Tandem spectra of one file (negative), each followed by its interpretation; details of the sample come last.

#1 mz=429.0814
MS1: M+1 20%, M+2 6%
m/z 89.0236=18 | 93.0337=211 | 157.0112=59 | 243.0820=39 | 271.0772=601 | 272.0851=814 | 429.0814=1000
[M-H]- of C25H18O5S; a weak lead is O=C1C=CC(=C(c2ccc(O)cc2)c2ccccc2S(=O)(=O)Oc2ccccc2)C=C1 or something close to it. (p = 0.51). Observed at 52 s. CE 25.
Fragment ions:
243.0820 = C18H11O-
271.0772 = C19H11O2-
272.0851 = C19H12O2-•
429.0814 = C25H17O5S- (precursor)
Candidates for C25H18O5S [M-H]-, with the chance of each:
0.42 O=C1C=CC(=C(c2ccc(O)cc2)c2ccccc2S(=O)(=O)Oc2ccccc2)C=C1
0.03 O=S1(=O)OC(c2ccc(O)cc2)(c2ccc(O)cc2)c2cccc(-c3ccccc3)c21 (in silico)
0.03 O=S(=O)(O)c1ccc2c(c1)C(c1ccc(O)cc1)(c1ccc(O)cc1)c1ccccc1-2 (in silico)
0.52 none of these

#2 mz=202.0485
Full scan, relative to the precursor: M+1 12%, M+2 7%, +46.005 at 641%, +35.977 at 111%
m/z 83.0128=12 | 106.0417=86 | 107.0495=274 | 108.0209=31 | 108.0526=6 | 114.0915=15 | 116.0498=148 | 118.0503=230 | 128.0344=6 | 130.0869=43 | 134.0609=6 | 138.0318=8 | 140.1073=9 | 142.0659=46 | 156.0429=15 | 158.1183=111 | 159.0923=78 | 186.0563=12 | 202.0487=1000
Unassigned. Observed at 52 s. CE 25.

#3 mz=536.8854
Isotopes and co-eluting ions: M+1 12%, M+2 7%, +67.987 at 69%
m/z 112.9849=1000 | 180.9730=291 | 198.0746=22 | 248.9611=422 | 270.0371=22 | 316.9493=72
Likely inorganic or metal-containing ion. (p = 0.80). Observed at 53 s. CE 25.

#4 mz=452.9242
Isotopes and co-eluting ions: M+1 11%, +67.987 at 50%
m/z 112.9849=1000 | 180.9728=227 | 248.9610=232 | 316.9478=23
Likely inorganic or metal-containing ion. (p = 0.80). Observed at 53 s. CE 25.

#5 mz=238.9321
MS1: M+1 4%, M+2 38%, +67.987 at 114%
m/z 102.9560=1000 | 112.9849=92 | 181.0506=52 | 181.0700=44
Likely inorganic or metal-containing ion. A better scan would help confirm this. (p = 0.78). Observed at 51 s. CE 25.

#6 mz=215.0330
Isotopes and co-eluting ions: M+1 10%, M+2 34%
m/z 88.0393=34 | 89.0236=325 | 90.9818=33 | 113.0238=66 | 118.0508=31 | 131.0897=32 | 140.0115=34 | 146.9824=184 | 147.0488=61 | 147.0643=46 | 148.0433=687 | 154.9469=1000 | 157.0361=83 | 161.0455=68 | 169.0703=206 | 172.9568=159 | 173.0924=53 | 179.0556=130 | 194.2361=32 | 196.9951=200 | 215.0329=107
Likely inorganic or metal-containing ion. A better scan would help confirm this. (p = 0.78). Observed at 51 s. CE 25.

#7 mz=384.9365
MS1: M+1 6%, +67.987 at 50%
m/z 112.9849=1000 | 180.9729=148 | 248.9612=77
Likely salt cluster ion: C6O6F9Na2-. (p = 0.96). Observed at 51 s. CE 25.

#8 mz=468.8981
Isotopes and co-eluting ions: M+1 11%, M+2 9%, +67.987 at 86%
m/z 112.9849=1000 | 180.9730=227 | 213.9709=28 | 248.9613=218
Likely salt cluster ion: C7H3O10F6Na3K-. (p = 0.67). Observed at 53 s. CE 25.

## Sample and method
Source: Homo sapiens
MS platform: ABI Sciex 6600 TripleTOF
Study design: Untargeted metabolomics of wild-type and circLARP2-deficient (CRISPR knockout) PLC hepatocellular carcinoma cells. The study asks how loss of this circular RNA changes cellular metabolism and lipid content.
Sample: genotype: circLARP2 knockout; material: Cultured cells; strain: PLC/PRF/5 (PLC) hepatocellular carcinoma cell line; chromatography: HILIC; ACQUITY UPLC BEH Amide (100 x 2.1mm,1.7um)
Project: A Mammalian Conserved Circular RNA CircLARP2 Regulates Hepatocellular Carcinoma Metastasis and Lipid Metabolism (Part 1)
Accession: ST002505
